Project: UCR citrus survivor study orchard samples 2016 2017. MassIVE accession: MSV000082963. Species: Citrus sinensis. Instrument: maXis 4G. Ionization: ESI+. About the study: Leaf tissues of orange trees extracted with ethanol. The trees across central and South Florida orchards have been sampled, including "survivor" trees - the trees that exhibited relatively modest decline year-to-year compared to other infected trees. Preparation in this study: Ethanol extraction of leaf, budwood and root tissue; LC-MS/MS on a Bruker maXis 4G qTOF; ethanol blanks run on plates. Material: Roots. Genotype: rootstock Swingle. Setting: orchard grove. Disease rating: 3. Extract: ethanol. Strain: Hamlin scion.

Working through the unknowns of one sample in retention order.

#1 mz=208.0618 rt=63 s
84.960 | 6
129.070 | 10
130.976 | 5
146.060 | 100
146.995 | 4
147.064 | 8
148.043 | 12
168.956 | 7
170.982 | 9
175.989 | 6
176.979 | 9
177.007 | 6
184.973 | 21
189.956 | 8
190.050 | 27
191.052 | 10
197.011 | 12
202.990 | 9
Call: C10H10NO4+; most likely C10H9NO4 as [M+H]+. No structure assigned. This scan alone may not settle the call. (p = 0.71).
Peak assignments: 190.050 C10H8NO3+ (loss of H2O); 146.060 C9H8NO+ (loss of CH2O3)

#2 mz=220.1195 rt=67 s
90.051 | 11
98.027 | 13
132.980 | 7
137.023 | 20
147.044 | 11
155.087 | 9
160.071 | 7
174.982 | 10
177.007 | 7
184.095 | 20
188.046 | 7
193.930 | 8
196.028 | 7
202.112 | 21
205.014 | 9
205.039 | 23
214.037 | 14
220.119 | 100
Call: Ion formula C9H18NO5+; adduct and structure open. This scan alone may not settle the call.

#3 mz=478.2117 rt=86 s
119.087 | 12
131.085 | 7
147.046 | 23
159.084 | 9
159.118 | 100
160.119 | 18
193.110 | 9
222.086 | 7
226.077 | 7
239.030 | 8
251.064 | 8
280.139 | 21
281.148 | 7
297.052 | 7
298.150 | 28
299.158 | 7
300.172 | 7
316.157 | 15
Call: Precursor loses C6H10O5 to 316.157, C6H12O6 to 298.150. Low-mass fragments fit 131.085 C10H11+.
